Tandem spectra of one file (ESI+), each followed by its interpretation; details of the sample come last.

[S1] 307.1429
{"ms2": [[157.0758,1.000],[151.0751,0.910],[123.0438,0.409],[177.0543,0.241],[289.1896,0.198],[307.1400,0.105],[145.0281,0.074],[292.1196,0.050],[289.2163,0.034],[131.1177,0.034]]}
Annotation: Low-mass fragments fit 157.0758 C10H9N2+, 151.0751 C9H11O2+, 123.0438 C7H7O2+. Tentative formulas, best first: C19H19N2O2+ (score 0.35, explains 79%). Eluted at 2.2 min.

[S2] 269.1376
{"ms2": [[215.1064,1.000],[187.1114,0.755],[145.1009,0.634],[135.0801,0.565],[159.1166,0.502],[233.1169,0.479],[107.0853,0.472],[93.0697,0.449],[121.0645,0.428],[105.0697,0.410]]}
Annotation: Ion formula C14H21O5+; adduct and structure open. This scan alone may not settle the call. Confidence 0.95. Eluted at 2.7 min.
Candidates for C14H20O5 [M+H]+, with the chance of each: benzo-15-crown-5, c1ccc2c(c1)OCCOCCOCCOCCO2 (0.24) | 1-[4-[2-[2-(2-hydroxyethoxy)ethoxy]ethoxy]phenyl]ethanone, CC(=O)c1ccc(OCCOCCOCCO)cc1 (0.04) | 1-[3-[2-[2-(2-hydroxyethoxy)ethoxy]ethoxy]phenyl]ethanone, CC(=O)c1cccc(OCCOCCOCCO)c1 (0.03) | none of these (0.69)
Peak formulas, by exact mass: 233.1169: C14H17O3+ (2 H2O lost) | 215.1064: C14H15O2+ (3 H2O lost) | 187.1114: C13H15O+ (CH6O4 lost) | 159.1166: C12H15+ (C2H6O5 lost) | 145.1009: C11H13+ (C3H8O5 lost) | 135.0801: C9H11O+ (C5H10O4 lost) | 121.0645: C8H9O+ (C6H12O4 lost) | 107.0853: C8H11+ (C6H10O5 lost) | 105.0697: C8H9+ (C6H12O5 lost) | 93.0697: C7H9+ (C7H12O5 lost)

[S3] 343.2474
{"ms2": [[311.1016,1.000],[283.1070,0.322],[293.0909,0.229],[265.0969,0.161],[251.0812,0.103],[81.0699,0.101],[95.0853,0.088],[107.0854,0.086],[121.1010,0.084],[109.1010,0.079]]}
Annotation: Low-mass fragments fit 121.1010 C9H13+, 109.1010 C8H13+, 107.0854 C8H11+, 95.0853 C7H11+, 81.0699 C6H9+. Eluted at 2.7 min.

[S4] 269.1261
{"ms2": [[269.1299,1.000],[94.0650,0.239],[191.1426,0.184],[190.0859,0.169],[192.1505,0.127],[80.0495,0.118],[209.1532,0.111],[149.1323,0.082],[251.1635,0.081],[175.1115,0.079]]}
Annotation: Low-mass fragments fit 149.1323 C11H17+, 94.0650 C6H8N+, 80.0495 C5H6N+. Eluted at 2.1 min.

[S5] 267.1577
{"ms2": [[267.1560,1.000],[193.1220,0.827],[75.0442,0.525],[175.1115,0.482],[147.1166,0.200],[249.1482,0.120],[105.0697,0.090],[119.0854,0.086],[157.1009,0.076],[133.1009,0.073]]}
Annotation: Neutral losses: H2O to 249.1482. Tentative formulas, best first: C15H23O4+ (score 0.85, explains 100%). Under C15H23O4+: peaks explained: 249.1482 C15H21O3+, 193.1220 C12H17O2+, 175.1115 C12H15O+, 157.1009 C12H13+, 147.1166 C11H15+, 133.1009 C10H13+, 119.0854 C9H11+, 105.0697 C8H9+, 75.0442 C3H7O2+. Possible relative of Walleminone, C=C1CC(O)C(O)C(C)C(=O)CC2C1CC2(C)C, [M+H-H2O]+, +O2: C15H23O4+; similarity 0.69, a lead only. Eluted at 2.6 min.

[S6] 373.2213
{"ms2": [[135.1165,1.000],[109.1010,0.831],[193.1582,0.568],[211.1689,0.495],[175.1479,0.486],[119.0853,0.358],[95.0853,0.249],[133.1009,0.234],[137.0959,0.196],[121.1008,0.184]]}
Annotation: Ion C19H33O7+, likely [M+H]+ of C19H32O7; structure open. Confidence 0.96. Eluted at 2.5 min.
Candidates for C19H32O7 [M+H]+, with the chance of each: CC1=CC(=O)CC(C)(C)C1CCC(C)OC1OC(CO)C(O)C(O)C1O (0.12) | none of these (0.88)
Peak formulas, by exact mass: 211.1689: C13H23O2+ (C6H10O5 lost) | 193.1582: C13H21O+ (C6H12O6 lost) | 175.1479: C13H19+ (C6H14O7 lost) | 137.0959: C9H13O+ | 135.1165: C10H15+ | 133.1009: C10H13+ | 121.1008: C9H13+ | 119.0853: C9H11+ | 109.1010: C8H13+ | 95.0853: C7H11+

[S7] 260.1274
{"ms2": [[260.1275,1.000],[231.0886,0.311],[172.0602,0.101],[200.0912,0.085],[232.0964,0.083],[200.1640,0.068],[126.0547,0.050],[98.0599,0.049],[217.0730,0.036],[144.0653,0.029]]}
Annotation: Ion C15H18NO3+, likely [M+H]+ of C15H17NO3; structure open. Confidence 0.80. Eluted at 2.0 min.
Candidates for C15H17NO3 [M+H]+, with the chance of each: 3-acetyl-7-(diethylamino)-2H-chromen-2-one, CCN(CC)c1ccc2cc(C(C)=O)c(=O)oc2c1 (0.21) | none of these (0.79)
Peak formulas, by exact mass: 260.1275: C15H18NO3+ precursor | 232.0964: C13H14NO3+ (C2H4 lost) | 231.0886: C13H13NO3+• | 217.0730: C12H11NO3+• | 144.0653: C6H10NO3+ (C9H8 lost) | 126.0547: C6H8NO2+ (C9H10O lost) | 98.0599: C5H8NO+ (C10H10O2 lost)

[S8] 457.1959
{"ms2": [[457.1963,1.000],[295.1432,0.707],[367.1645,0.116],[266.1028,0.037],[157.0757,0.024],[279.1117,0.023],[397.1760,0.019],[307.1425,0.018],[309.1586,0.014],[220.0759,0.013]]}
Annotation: Ion formula probably C24H29N2O7+. Confidence 0.79. Eluted at 1.9 min.
Peak formulas, by exact mass: 457.1963: C24H29N2O7+ precursor | 367.1645: C21H23N2O4+ (C3H6O3 lost) | 295.1432: C18H19N2O2+ (C6H10O5 lost)

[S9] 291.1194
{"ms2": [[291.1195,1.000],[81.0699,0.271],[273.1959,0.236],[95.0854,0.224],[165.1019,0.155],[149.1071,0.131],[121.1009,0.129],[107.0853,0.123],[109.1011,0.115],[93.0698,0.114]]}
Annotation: Ion formula probably C14H20NaO5+. Confidence 0.59. Eluted at 2.7 min.
Peak formulas, by exact mass: 291.1195: C14H20NaO5+ precursor | 121.1009: C9H13+ (C5H7NaO5 lost) | 109.1011: C8H13+ (C6H7NaO5 lost) | 107.0853: C8H11+ (C6H9NaO5 lost) | 95.0854: C7H11+ (C7H9NaO5 lost) | 93.0698: C7H9+ (C7H11NaO5 lost) | 81.0699: C6H9+

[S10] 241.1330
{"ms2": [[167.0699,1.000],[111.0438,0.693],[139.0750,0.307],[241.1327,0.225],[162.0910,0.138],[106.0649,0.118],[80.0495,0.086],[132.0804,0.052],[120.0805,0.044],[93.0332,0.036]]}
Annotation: Ion formula probably C15H17N2O+. Possibly formed in the source. Much of the strong signal is not assigned to this ion. Eluted at 2.0 min.

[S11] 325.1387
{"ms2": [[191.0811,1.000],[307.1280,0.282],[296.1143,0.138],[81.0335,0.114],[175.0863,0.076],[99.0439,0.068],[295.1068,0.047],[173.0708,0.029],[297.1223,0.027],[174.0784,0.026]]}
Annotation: Likely Quinoxalinedione + 2Methyl +, Cc1cc2[nH]c(=O)c(=O)n(CC(O)C(O)C(O)CO)c2cc1C (C15H20N2O6, [M+H]+). Class: Diazanaphthalenes. Confidence 0.82. Eluted at 1.9 min.
Candidates for C15H20N2O6 [M+H]+, with the chance of each: Quinoxalinedione + 2Methyl +, Cc1cc2[nH]c(=O)c(=O)n(CC(O)C(O)C(O)CO)c2cc1C (0.82) | none of these (0.18)
Peak formulas, by exact mass: 307.1280: C15H19N2O5+ (H2O lost) | 191.0811: C10H11N2O2+ (C5H10O4 lost) | 175.0863: C10H11N2O+ (C5H10O5 lost) | 99.0439: C5H7O2+ | 81.0335: C5H5O+

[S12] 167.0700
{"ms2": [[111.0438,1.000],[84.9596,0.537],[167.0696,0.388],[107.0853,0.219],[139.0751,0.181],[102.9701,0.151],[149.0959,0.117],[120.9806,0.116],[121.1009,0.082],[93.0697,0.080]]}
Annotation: [M+H]+ of C9H10O3; a weak lead is 3-Ethoxy-4-hydroxybenzaldehyde, CCOc1cc(C=O)ccc1O or something close to it. Class: Organooxygen compounds. Confidence 0.64. Eluted at 2.2 min.
Candidates for C9H10O3 [M+H]+, with the chance of each: 3-Ethoxy-4-hydroxybenzaldehyde, CCOc1cc(C=O)ccc1O (0.42) | 3-phenyllactic acid, O=C(O)C(O)Cc1ccccc1 (0.09) | none of these (0.49)
Peak formulas, by exact mass: 167.0696: C9H11O3+ precursor | 139.0751: C8H11O2+ (CO lost) | 111.0438: C6H7O2+ (C3H4O lost) | 93.0697: C7H9+ (C2H2O3 lost)

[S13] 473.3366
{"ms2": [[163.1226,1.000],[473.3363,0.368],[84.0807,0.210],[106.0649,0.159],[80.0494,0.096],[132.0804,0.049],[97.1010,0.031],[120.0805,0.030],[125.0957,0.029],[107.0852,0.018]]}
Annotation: Ion formula probably C28H45N2O4+. Confidence 0.79. Eluted at 2.5 min.
Peak formulas, by exact mass: 473.3363: C28H45N2O4+ precursor | 163.1226: C10H15N2+ | 132.0804: C9H10N+ | 106.0649: C7H8N+ | 84.0807: C5H10N+ | 80.0494: C5H6N+

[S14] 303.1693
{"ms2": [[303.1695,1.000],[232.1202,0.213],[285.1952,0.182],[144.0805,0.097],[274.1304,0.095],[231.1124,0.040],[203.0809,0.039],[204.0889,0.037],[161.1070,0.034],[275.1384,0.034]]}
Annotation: Ion formula probably C17H23N2O3+. This scan alone may not settle the call. Confidence 0.71. Eluted at 2.2 min.
Peak formulas, by exact mass: 303.1695: C17H23N2O3+ precursor | 275.1384: C15H19N2O3+ (C2H4 lost) | 274.1304: C15H18N2O3+• | 232.1202: C13H16N2O2+• | 231.1124: C13H15N2O2+ (C4H8O lost) | 204.0889: C11H12N2O2+• | 203.0809: C11H11N2O2+ (C6H12O lost) | 161.1070: C10H13N2+ (C7H10O3 lost) | 144.0805: C10H10N+ (C7H13NO3 lost)

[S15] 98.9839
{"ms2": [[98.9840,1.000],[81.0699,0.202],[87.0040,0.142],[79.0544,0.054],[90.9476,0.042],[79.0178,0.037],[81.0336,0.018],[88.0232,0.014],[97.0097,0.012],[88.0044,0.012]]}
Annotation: Unassigned. Eluted at 2.6 min.

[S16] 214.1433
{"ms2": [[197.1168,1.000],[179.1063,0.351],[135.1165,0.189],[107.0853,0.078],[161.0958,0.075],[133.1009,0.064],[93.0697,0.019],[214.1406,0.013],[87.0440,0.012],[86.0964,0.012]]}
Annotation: Likely Loliolide, CC1(C)CC(O)CC2(C)OC(=O)C=C12 (C11H16O3, [M+NH4]+). Confidence 0.77. Eluted at 2.3 min.
Candidates for C11H16O3 [M+NH4]+, with the chance of each: Loliolide, CC1(C)CC(O)CC2(C)OC(=O)C=C12 (0.77) | 8-hydroxy-5,5-dimethyl-4-oxatricyclo[5.2.1.02,6]decan-3-one, CC1(C)OC(=O)C2C3CC(O)C(C3)C21 (0.07) | none of these (0.16)
Peak formulas, by exact mass: 197.1168: C11H17O3+ (NH3 lost) | 179.1063: C11H15O2+ (H2O + NH3 lost) | 161.0958: C11H13O+ (2 H2O + NH3 lost) | 135.1165: C10H15+ (CH5NO3 lost) | 133.1009: C10H13+ (CH7NO3 lost) | 107.0853: C8H11+ (C3H9NO3 lost)

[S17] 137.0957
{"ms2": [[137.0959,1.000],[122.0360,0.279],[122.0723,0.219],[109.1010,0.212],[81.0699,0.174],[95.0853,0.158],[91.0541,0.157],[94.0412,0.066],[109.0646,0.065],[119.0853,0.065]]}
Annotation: Ion C9H13O+, likely [M+H]+ of C9H12O; structure open. Confidence 0.88. Eluted at 2.4 min.
Candidates for C9H12O [M+H]+, with the chance of each: 2,4,4-trimethylcyclohexa-2,5-dien-1-one, CC1=CC(C)(C)C=CC1=O (0.06) | 2,3,6-Trimethylphenol, Cc1ccc(C)c(O)c1C (0.06) | 2,3,5-trimethylphenol, Cc1cc(C)c(C)c(O)c1 (0.06) | 2,3,4-trimethylcyclohexa-2,5-dien-1-one, CC1=C(C)C(C)C=CC1=O (0.06) | 3,4,5-trimethylphenol, Cc1cc(O)cc(C)c1C (0.06) | none of these (0.70)
Peak formulas, by exact mass: 137.0959: C9H13O+ precursor | 122.0723: C8H10O+• | 119.0853: C9H11+ (H2O lost) | 109.1010: C8H13+ (CO lost) | 109.0646: C7H9O+ (C2H4 lost) | 95.0853: C7H11+ (C2H2O lost) | 94.0412: C6H6O+• | 91.0541: C7H7+ (C2H6O lost) | 81.0699: C6H9+ (C3H4O lost)

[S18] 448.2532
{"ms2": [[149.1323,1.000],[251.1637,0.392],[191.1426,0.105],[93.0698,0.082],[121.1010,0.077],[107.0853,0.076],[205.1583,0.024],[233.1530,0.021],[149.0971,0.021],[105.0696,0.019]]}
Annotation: Ion C21H38NO9+, likely [M+NH4]+ of C21H34O9; structure open. Confidence 0.79. Eluted at 2.4 min.
Candidates for C21H34O9 [M+NH4]+, with the chance of each: CC1CC2OC(=O)C(C)C2CC2(C)C(OC3OC(CO)C(O)C(O)C3O)OCCC12 (0.43) | none of these (0.57)
Peak formulas, by exact mass: 251.1637: C15H23O3+ (C6H15NO6 lost) | 191.1426: C13H19O+ | 149.1323: C11H17+ | 121.1010: C9H13+ | 107.0853: C8H11+ | 93.0698: C7H9+

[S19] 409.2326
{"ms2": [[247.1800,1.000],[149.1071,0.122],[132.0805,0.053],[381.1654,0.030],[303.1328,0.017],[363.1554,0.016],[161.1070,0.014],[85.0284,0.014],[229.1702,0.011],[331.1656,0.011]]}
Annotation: Neutral losses: C6H10O5 to 247.1800. Tentative formulas, best first: C21H33N2O6+ (score 0.79, explains 82%). Top candidate: [M+H]+ of C21H32N2O6. Under C21H33N2O6+: peaks explained: 247.1800 C15H23N2O+, 149.1071 C9H13N2+, 132.0805 C9H10N+. Eluted at 2.2 min.

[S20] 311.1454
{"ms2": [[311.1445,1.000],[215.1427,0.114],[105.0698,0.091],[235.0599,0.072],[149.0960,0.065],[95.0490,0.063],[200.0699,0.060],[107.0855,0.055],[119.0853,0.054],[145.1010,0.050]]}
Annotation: Low-mass fragments fit 149.0960 C10H13O+, 145.1010 C11H13+, 119.0853 C9H11+, 107.0855 C8H11+, 105.0698 C8H9+, 95.0490 C6H7O+. Eluted at 2.5 min.

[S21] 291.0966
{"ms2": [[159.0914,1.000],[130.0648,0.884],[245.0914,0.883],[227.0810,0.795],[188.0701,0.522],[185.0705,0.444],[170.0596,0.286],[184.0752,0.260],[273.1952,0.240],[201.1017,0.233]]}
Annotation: [M+H]+ of C14H14N2O5; best candidate, uncertain: Malonyltryptophan, O=C(O)CC(=O)NC(Cc1c[nH]c2ccccc12)C(=O)O. Confidence 0.68. Eluted at 2.3 min.
Candidates for C14H14N2O5 [M+H]+, with the chance of each: Malonyltryptophan, O=C(O)CC(=O)NC(Cc1c[nH]c2ccccc12)C(=O)O (0.68) | none of these (0.32)
Peak formulas, by exact mass: 245.0914: C13H13N2O3+ (CH2O2 lost) | 227.0810: C13H11N2O2+ (CH2O2 + H2O lost) | 201.1017: C12H13N2O+ (C2H2O4 lost) | 188.0701: C11H10NO2+ (C3H5NO3 lost) | 185.0705: C11H9N2O+ (C3H6O4 lost) | 184.0752: C12H10NO+ (C2H5NO4 lost) | 170.0596: C11H8NO+ (C3H7NO4 lost) | 159.0914: C10H11N2+ (C4H4O5 lost) | 130.0648: C9H8N+ (C5H7NO5 lost)

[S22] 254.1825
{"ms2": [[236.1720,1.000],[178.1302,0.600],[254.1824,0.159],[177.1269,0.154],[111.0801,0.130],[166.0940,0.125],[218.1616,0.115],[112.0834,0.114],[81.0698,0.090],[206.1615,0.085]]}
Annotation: Ion formula probably C15H25O3+. The selected precursor is its M+1 isotope peak. Eluted at 2.6 min.

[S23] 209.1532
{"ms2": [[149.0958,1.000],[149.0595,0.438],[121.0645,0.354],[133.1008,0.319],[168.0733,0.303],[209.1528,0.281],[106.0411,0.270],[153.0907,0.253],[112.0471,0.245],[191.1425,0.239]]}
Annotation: Ion C13H21O2+, likely [M+H]+ of C13H20O2; structure open. Confidence 0.87. Eluted at 2.6 min.
Peak formulas, by exact mass: 209.1528: C13H21O2+ precursor | 191.1425: C13H19O+ (H2O lost) | 153.0907: C9H13O2+ (C4H8 lost) | 149.0958: C10H13O+ (C3H8O lost) | 133.1008: C10H13+ (C3H8O2 lost) | 121.0645: C8H9O+ (C5H12O lost) | 106.0411: C7H6O+•

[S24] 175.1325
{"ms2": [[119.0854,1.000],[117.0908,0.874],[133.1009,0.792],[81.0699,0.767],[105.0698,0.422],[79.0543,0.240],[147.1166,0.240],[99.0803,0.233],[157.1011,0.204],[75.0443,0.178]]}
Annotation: Ion C9H19O3+, likely [M+H]+ of C9H18O3; structure open. Confidence 0.93. Eluted at 2.4 min.
Peak formulas, by exact mass: 117.0908: C6H13O2+ (C3H6O lost) | 105.0698: C8H9+ (CH10O3 lost) | 99.0803: C6H11O+ (C3H8O2 lost) | 81.0699: C6H9+ (C3H10O3 lost) | 79.0543: C6H7+ (C3H12O3 lost) | 75.0443: C3H7O2+ (C6H12O lost)

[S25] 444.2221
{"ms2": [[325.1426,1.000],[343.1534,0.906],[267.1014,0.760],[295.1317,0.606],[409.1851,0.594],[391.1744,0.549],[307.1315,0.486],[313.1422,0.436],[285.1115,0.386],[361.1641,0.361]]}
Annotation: Ion formula probably C21H34NO9+. Confidence 0.59. Eluted at 2.5 min.
Peak formulas, by exact mass: 409.1851: C21H29O8+ (H2O + NH3 lost) | 391.1744: C21H27O7+ (2 H2O + NH3 lost) | 361.1641: C20H25O6+ (CH9NO3 lost) | 343.1534: C20H23O5+ (CH11NO4 lost) | 325.1426: C20H21O4+ (CH13NO5 lost) | 313.1422: C19H21O4+ (C2H13NO5 lost) | 295.1317: C19H19O3+ (C2H15NO6 lost)

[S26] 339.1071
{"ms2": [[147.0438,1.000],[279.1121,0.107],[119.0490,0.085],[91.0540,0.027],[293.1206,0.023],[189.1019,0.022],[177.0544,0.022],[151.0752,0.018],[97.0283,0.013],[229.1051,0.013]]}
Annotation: [M+H]+ of C16H18O8; a weak lead is 4-P-Coumaroylquinic acid, O=C(C=Cc1ccc(O)cc1)OC1C(O)CC(O)(C(=O)O)CC1O or something close to it. Confidence 0.57. Eluted at 2.0 min.
Candidates for C16H18O8 [M+H]+, with the chance of each: O=C(C=Cc1ccc(O)cc1)OC1CC(O)(C(=O)O)CC(O)C1O (0.30) | 4-P-Coumaroylquinic acid, O=C(C=Cc1ccc(O)cc1)OC1C(O)CC(O)(C(=O)O)CC1O (0.12) | none of these (0.58)
Peak formulas, by exact mass: 147.0438: C9H7O2+ (C7H12O6 lost) | 119.0490: C8H7O+

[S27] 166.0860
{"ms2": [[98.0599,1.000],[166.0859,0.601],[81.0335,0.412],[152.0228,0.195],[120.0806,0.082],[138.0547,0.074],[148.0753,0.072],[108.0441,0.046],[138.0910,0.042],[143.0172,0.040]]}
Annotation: Ion C9H12NO2+, likely [M+H]+ of C9H11NO2; structure open. Confidence 0.87. Eluted at 2.2 min.
Candidates for C9H11NO2 [M+H]+, with the chance of each: 1-(furan-2-ylmethyl)pyrrolidin-2-one, O=C1CCCN1Cc1ccco1 (0.07) | N-(furan-2-ylmethyl)cyclopropanecarboxamide, O=C(NCc1ccco1)C1CC1 (0.06) | N-(furan-2-ylmethyl)but-2-enamide, CC=CC(=O)NCc1ccco1 (0.06) | none of these (0.81)
Peak formulas, by exact mass: 166.0859: C9H12NO2+ precursor | 148.0753: C9H10NO+ (H2O lost) | 138.0910: C8H12NO+ (CO lost) | 138.0547: C7H8NO2+ (C2H4 lost) | 120.0806: C8H10N+ (CH2O2 lost) | 108.0441: C6H6NO+ (C3H6O lost) | 98.0599: C5H8NO+ (C4H4O lost) | 81.0335: C5H5O+ (C4H7NO lost)

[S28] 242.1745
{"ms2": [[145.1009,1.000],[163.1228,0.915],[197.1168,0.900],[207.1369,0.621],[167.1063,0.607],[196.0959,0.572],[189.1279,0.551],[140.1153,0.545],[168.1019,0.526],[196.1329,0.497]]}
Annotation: Ion formula probably C13H24NO3+. Confidence 0.83. Eluted at 2.4 min.
Peak formulas, by exact mass: 207.1369: C13H19O2+ (H2O + NH3 lost) | 197.1168: C11H17O3+ (C2H7N lost) | 196.1329: C11H18NO2+ (C2H6O lost) | 189.1279: C13H17O+ (2 H2O + NH3 lost) | 168.1019: C9H14NO2+ (C4H10O lost) | 167.1063: C10H15O2+ (C3H9NO lost) | 145.1009: C11H13+ (C2H11NO3 lost)

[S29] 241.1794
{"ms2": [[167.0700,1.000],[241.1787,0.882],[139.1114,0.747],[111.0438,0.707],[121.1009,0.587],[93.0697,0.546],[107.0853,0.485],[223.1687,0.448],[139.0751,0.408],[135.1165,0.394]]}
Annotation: Ion C14H25O3+, likely [M+H]+ of C14H24O3; structure open. Confidence 0.86. Eluted at 2.2 min.
Peak formulas, by exact mass: 241.1787: C14H25O3+ precursor | 223.1687: C14H23O2+ (H2O lost) | 139.1114: C9H15O+ (C5H10O2 lost) | 139.0751: C8H11O2+ (C6H14O lost) | 135.1165: C10H15+ (C4H10O3 lost) | 121.1009: C9H13+ (C5H12O3 lost) | 111.0438: C6H7O2+ (C8H18O lost) | 107.0853: C8H11+ (C6H14O3 lost) | 93.0697: C7H9+ (C7H16O3 lost)

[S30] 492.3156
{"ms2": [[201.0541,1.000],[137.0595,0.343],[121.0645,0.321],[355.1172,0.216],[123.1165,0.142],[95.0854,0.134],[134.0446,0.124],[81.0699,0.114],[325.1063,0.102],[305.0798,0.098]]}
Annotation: Low-mass fragments fit 137.0595 C8H9O2+, 123.1165 C9H15+, 121.0645 C8H9O+, 95.0854 C7H11+, 81.0699 C6H9+. Eluted at 2.8 min.

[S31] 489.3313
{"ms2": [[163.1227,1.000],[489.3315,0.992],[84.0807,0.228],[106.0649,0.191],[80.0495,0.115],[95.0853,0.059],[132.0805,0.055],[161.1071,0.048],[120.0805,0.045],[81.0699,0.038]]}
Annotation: Ion formula probably C28H45N2O5+. Confidence 0.76. Eluted at 2.1 min.
Peak formulas, by exact mass: 489.3315: C28H45N2O5+ precursor | 163.1227: C10H15N2+ | 161.1071: C10H13N2+ | 132.0805: C9H10N+ | 120.0805: C8H10N+ | 106.0649: C7H8N+ | 95.0853: C7H11+ | 84.0807: C5H10N+ | 80.0495: C5H6N+

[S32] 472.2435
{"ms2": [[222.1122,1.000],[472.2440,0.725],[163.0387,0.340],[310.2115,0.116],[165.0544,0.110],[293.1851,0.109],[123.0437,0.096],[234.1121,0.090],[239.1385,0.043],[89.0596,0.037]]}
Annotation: [M+H]+ of C25H33N3O6; best candidate, uncertain: O=C(C=Cc1ccc(O)c(O)c1)NCCCCNCCCNC(=O)CCc1ccc(O)c(O)c1. Confidence 0.56. Eluted at 2.0 min.
Candidates for C25H33N3O6 [M+H]+, with the chance of each: O=C(C=Cc1ccc(O)c(O)c1)NCCCCNCCCNC(=O)CCc1ccc(O)c(O)c1 (0.56) | none of these (0.44)
Peak formulas, by exact mass: 472.2440: C25H34N3O6+ precursor | 310.2115: C16H28N3O3+ (C9H6O3 lost) | 293.1851: C16H25N2O3+ (C9H9NO3 lost) | 239.1385: C12H19N2O3+ | 234.1121: C13H16NO3+ | 222.1122: C12H16NO3+ | 165.0544: C9H9O3+ | 163.0387: C9H7O3+ | 123.0437: C7H7O2+

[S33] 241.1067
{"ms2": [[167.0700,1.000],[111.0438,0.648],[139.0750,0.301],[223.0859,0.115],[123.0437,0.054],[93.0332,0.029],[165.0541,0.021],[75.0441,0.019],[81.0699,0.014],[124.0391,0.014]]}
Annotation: Ion C12H17O5+, likely [M+H]+ of C12H16O5; structure open. Confidence 0.79. Eluted at 2.1 min.
Candidates for C12H16O5 [M+H]+, with the chance of each: CCOc1cc(C2OCC(CO)O2)ccc1O (in silico) (0.18) | none of these (0.82)
Peak formulas, by exact mass: 167.0700: C9H11O3+ (C3H6O2 lost) | 139.0750: C8H11O2+ (C4H6O3 lost) | 123.0437: C7H7O2+ (C5H10O3 lost) | 111.0438: C6H7O2+ (C6H10O3 lost)

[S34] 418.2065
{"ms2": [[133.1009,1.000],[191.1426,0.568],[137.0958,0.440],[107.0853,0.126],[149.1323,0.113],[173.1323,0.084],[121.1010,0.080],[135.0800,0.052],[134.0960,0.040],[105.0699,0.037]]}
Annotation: Ion C19H32NO9+, likely [M+NH4]+ of C19H28O9; structure open. Confidence 0.80. Eluted at 2.6 min.
Peak formulas, by exact mass: 191.1426: C13H19O+ | 173.1323: C13H17+ | 149.1323: C11H17+ | 137.0958: C9H13O+ | 135.0800: C9H11O+ | 133.1009: C10H13+ | 121.1010: C9H13+ | 107.0853: C8H11+

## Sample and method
Instrument: Q Exactive
This injection: run type: standard; material: tobacco stain extract; extract: methanol-water (1:1); method: C18 reverse phase, ESI positive, Q Exactive
Dataset: phase2 1000 teeth
Tags: Teeth, Stains
MassIVE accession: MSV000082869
